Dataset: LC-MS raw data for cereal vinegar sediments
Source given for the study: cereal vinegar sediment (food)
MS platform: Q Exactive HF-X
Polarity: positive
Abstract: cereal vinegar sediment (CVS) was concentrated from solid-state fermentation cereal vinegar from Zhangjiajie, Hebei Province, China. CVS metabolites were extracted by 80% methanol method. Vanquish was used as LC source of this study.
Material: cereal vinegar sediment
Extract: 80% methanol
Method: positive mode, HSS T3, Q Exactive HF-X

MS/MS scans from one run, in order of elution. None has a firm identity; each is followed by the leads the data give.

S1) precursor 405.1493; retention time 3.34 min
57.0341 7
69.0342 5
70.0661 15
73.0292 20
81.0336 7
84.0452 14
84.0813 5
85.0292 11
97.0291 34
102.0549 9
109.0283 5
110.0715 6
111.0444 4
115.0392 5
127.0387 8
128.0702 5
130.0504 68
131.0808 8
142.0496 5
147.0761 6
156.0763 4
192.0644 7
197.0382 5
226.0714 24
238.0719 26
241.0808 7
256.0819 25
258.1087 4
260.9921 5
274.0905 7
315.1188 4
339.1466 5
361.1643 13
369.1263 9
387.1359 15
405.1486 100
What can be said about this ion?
Low-mass fragments fit 130.0504 C5H8NO3+, 115.0392 C5H7O3+, 111.0444 C6H7O2+, 110.0715 C5H8N3+, 102.0549 C4H8NO2+, 97.0291 C5H5O2+, 85.0292 C4H5O2+, 84.0813 C5H10N+, 84.0452 C4H6NO+, 81.0336 C5H5O+, 73.0292 C3H5O2+, 69.0342 C4H5O+, 57.0341 C3H5O+. Possible markers: 84.0452 (glutamate or glutamine fragment). Candidate ion formulas, none certain: C16H25N2O10+ (score 0.34, explains 71%).

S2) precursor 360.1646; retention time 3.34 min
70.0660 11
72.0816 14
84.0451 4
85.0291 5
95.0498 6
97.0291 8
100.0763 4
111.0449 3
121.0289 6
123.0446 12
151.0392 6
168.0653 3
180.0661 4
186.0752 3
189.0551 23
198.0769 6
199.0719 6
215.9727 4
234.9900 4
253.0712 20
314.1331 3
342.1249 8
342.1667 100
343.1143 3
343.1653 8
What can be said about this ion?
Low-mass fragments fit 151.0392 C8H7O3+, 123.0446 C7H7O2+, 97.0291 C5H5O2+, 95.0498 C6H7O+, 72.0816 C4H10N+.

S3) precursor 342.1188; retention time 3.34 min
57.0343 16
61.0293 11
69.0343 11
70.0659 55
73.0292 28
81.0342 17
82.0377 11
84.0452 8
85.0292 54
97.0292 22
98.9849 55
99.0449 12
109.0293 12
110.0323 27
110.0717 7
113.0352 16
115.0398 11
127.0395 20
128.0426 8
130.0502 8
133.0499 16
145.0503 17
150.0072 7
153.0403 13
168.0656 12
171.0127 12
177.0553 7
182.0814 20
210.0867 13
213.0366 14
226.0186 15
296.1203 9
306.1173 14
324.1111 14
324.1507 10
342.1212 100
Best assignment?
Tentative composition C15H20NO8+. (p = 0.56).
Annotated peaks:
342.1212 C15H20NO8+ (precursor)
182.0814 C9H12NO3+
177.0553 C10H9O3+
168.0656 C8H10NO3+
153.0403 C4H9O6+
145.0503 C6H9O4+
133.0499 C5H9O4+
130.0502 C5H8NO3+
127.0395 C6H7O3+
115.0398 C5H7O3+
109.0293 C6H5O2+
99.0449 C5H7O2+
97.0292 C5H5O2+
85.0292 C4H5O2+
84.0452 C4H6NO+
81.0342 C5H5O+
73.0292 C3H5O2+
70.0659 C4H8N+
69.0343 C4H5O+
61.0293 C2H5O2+
57.0343 C3H5O+

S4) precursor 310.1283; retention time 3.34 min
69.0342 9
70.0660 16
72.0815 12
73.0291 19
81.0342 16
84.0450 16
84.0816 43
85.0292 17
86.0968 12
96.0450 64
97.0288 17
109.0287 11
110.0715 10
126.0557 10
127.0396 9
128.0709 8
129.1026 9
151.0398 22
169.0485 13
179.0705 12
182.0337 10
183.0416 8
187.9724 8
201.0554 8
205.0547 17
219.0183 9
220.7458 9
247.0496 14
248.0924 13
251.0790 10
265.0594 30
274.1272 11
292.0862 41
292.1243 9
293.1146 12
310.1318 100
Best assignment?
Tentative composition C15H20NO6+. (p = 0.69).
Annotated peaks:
310.1318 C15H20NO6+ (precursor)
251.0790 C12H13NO5+•
248.0924 C13H14NO4+
201.0554 C12H9O3+
179.0705 C10H11O3+
151.0398 C8H7O3+
128.0709 C6H10NO2+
127.0396 C6H7O3+
126.0557 C6H8NO2+
109.0287 C6H5O2+
97.0288 C5H5O2+
96.0450 C5H6NO+
86.0968 C5H12N+
85.0292 C4H5O2+
84.0816 C5H10N+
84.0450 C4H6NO+
81.0342 C5H5O+
73.0291 C3H5O2+
72.0815 C4H10N+
70.0660 C4H8N+
69.0342 C4H5O+

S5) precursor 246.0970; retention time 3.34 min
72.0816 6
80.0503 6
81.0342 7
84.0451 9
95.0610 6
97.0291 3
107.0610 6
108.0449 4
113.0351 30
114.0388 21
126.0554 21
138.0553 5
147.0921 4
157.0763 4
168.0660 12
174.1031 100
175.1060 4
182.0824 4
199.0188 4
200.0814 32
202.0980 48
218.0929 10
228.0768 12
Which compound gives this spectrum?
Low-mass fragments fit 168.0660 C8H10NO3+, 138.0553 C7H8NO2+, 126.0554 C6H8NO2+, 113.0351 C4H5N2O2+, 107.0610 C6H7N2+, 95.0610 C5H7N2+, 84.0451 C4H6NO+, 81.0342 C5H5O+, 80.0503 C5H6N+, 72.0816 C4H10N+.

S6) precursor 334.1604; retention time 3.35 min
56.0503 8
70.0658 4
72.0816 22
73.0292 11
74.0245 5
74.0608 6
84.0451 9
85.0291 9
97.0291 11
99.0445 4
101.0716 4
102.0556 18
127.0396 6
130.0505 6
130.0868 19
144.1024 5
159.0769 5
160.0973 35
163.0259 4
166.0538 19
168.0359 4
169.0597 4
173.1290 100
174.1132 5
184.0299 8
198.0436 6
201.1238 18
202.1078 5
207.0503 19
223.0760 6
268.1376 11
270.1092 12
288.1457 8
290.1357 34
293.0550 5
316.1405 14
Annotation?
Tentative composition C13H24N3O7+. (p = 0.54).
Annotated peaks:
290.1357 C11H20N3O6+
270.1092 C11H16N3O5+
207.0503 C7H11O7+
202.1078 C9H16NO4+
201.1238 C9H17N2O3+
174.1132 C8H16NO3+
173.1290 C8H17N2O2+
166.0538 C11H6N2+•
160.0973 C7H14NO3+
159.0769 C6H11N2O3+
144.1024 C7H14NO2+
130.0868 C6H12NO2+
130.0505 C5H8NO3+
127.0396 C6H7O3+
102.0556 C4H8NO2+
101.0716 C4H9N2O+
99.0445 C5H7O2+
97.0291 C5H5O2+
85.0291 C4H5O2+
84.0451 C4H6NO+
74.0608 C3H8NO+
74.0245 C2H4NO2+
73.0292 C3H5O2+
72.0816 C4H10N+
70.0658 C4H8N+
56.0503 C3H6N+

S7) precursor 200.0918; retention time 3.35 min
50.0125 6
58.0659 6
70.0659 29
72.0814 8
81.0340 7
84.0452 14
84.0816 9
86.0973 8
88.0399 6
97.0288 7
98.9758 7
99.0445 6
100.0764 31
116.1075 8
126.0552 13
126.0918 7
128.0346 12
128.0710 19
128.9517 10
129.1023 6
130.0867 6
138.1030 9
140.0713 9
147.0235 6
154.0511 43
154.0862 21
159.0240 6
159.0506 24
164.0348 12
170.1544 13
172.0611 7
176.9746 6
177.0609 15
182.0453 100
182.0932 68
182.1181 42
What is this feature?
Tentative composition C9H14NO4+.

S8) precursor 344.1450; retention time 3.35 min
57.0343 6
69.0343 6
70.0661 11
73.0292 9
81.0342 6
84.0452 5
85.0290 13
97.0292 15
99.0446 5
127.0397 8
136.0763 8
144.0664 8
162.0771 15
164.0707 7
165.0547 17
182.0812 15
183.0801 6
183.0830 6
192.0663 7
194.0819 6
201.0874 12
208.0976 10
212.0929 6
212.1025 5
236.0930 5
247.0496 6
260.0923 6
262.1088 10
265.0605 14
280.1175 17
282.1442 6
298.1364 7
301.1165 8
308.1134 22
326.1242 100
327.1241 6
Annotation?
Low-mass fragments fit 162.0771 C6H12NO4+, 144.0664 C6H10NO3+, 136.0763 C8H10NO+, 127.0397 C6H7O3+, 99.0446 C5H7O2+, 97.0292 C5H5O2+, 85.0290 C4H5O2+, 81.0342 C5H5O+, 73.0292 C3H5O2+, 69.0343 C4H5O+.

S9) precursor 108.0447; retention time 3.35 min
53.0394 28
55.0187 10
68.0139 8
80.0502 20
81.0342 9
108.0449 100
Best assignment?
Tentative composition C6H6NO+. (p = 0.86).
Ranked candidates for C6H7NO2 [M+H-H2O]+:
3-amino-4-hydroxycyclohexa-2,5-dien-1-one, NC1=CC(=O)C=CC1O: 0.17
6-(hydroxymethyl)pyridin-3-ol, OCc1ccc(O)cn1: 0.07
2-(hydroxymethyl)-3H-pyridin-4-one, O=C1C=CN=C(CO)C1: 0.05
something else: 0.71
Annotated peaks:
108.0449 C6H6NO+ (precursor)
81.0342 C5H5O+
80.0502 C5H6N+
68.0139 C3H2NO+
55.0187 C3H3O+
53.0394 C4H5+

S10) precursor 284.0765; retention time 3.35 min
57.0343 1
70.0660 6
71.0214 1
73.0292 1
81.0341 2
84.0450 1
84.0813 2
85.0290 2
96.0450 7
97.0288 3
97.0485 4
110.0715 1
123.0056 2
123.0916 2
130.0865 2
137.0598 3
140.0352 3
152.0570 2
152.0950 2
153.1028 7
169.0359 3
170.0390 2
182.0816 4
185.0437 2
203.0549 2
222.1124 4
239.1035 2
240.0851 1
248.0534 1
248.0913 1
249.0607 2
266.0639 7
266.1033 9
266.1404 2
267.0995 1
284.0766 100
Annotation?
Tentative composition C12H14NO7+.

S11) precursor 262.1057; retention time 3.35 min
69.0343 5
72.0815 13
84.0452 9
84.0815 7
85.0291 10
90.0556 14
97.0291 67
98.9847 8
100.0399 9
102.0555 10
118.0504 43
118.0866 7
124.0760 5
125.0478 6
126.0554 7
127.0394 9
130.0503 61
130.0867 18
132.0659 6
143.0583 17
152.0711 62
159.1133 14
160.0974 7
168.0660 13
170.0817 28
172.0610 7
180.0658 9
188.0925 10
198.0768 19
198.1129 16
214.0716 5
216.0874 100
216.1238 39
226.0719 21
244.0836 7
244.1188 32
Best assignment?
Low-mass fragments fit 172.0610 C7H10NO4+, 170.0817 C8H12NO3+, 168.0660 C8H10NO3+, 160.0974 C7H14NO3+, 159.1133 C7H15N2O2+, 152.0711 C8H10NO2+, 132.0659 C5H10NO3+, 130.0867 C6H12NO2+, 130.0503 C5H8NO3+, 127.0394 C6H7O3+, 126.0554 C6H8NO2+, 124.0760 C7H10NO+, 118.0866 C5H12NO2+, 118.0504 C4H8NO3+, 102.0555 C4H8NO2+, 100.0399 C4H6NO2+, 97.0291 C5H5O2+, 90.0556 C3H8NO2+, 85.0291 C4H5O2+, 84.0815 C5H10N+, 84.0452 C4H6NO+, 72.0815 C4H10N+, 69.0343 C4H5O+.

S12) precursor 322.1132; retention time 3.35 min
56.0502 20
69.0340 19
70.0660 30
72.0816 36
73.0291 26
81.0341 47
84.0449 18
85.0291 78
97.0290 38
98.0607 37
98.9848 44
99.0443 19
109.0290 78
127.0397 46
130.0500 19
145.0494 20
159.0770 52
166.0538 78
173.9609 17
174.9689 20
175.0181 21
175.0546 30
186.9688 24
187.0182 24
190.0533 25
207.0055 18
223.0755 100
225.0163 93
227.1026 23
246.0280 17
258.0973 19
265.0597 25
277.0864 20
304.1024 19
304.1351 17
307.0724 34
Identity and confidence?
Tentative composition C12H20NO9+.

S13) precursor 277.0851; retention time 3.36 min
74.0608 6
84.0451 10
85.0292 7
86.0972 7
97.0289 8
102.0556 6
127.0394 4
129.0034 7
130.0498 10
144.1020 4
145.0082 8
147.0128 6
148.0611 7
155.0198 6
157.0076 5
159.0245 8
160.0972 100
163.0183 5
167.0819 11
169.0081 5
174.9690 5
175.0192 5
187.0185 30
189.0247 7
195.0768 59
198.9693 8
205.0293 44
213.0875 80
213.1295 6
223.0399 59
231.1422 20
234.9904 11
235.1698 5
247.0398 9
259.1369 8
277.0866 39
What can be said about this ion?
Tentative composition C10H17N2O5S+. (p = 0.53).
Annotated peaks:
277.0866 C10H17N2O5S+ (precursor)
247.0398 C8H11N2O5S+
223.0399 C6H11N2O5S+
213.0875 C9H13N2O4+
205.0293 C6H9N2O4S+
195.0768 C9H11N2O3+
187.0185 C6H7N2O3S+
167.0819 C8H11N2O2+
163.0183 C4H7N2O3S+
160.0972 C7H14NO3+
157.0076 C5H5N2O2S+
148.0611 C5H10NO4+
144.1020 C7H14NO2+
130.0498 C5H8NO3+
127.0394 C6H7O3+
102.0556 C4H8NO2+
97.0289 C5H5O2+
86.0972 C5H12N+
85.0292 C4H5O2+
84.0451 C4H6NO+
74.0608 C3H8NO+

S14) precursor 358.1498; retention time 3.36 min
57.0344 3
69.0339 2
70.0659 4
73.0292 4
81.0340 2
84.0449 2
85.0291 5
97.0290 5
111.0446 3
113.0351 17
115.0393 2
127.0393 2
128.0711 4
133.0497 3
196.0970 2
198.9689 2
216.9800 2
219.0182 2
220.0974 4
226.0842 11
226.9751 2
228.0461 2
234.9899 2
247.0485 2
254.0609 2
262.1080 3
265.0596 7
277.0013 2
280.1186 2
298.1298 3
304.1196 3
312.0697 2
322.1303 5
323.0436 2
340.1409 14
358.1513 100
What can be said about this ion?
The ion is C16H24NO8+. (p = 0.99).
Annotated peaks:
358.1513 C16H24NO8+ (precursor)
340.1409 C16H22NO7+
322.1303 C16H20NO6+
304.1196 C16H18NO5+
298.1298 C14H20NO6+
280.1186 C14H18NO5+
262.1080 C14H16NO4+
226.0842 C11H14O5+•
220.0974 C12H14NO3+
196.0970 C10H14NO3+
133.0497 C5H9O4+
128.0711 C6H10NO2+
127.0393 C6H7O3+
111.0446 C6H7O2+
97.0290 C5H5O2+
85.0291 C4H5O2+
84.0449 C4H6NO+
81.0340 C5H5O+
73.0292 C3H5O2+
70.0659 C4H8N+
69.0339 C4H5O+
57.0344 C3H5O+

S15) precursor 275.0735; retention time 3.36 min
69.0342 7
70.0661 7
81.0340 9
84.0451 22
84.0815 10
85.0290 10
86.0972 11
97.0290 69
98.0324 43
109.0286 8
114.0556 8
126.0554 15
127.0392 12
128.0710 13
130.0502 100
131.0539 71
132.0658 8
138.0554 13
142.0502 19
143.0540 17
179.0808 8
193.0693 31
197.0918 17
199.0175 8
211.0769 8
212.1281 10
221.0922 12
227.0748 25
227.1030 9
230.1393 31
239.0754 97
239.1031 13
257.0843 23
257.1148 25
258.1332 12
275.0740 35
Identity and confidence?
Low-mass fragments fit 142.0502 C6H8NO3+, 132.0658 C5H10NO3+, 130.0502 C5H8NO3+, 128.0710 C6H10NO2+, 109.0286 C6H5O2+, 97.0290 C5H5O2+, 85.0290 C4H5O2+, 81.0340 C5H5O+, 69.0342 C4H5O+.

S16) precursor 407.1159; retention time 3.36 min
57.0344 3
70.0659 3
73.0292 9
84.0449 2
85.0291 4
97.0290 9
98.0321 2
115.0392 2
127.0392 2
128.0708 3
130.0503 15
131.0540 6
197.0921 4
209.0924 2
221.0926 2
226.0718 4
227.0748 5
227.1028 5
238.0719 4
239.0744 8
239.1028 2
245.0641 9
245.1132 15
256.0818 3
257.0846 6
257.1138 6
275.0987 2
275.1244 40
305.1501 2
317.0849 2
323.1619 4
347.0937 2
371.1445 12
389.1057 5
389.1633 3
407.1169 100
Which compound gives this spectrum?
Mass differences fit C6H10O5 to 245.0641. Low-mass fragments fit 130.0503 C5H8NO3+, 128.0708 C6H10NO2+, 127.0392 C6H7O3+, 97.0290 C5H5O2+, 85.0291 C4H5O2+, 73.0292 C3H5O2+, 70.0659 C4H8N+.
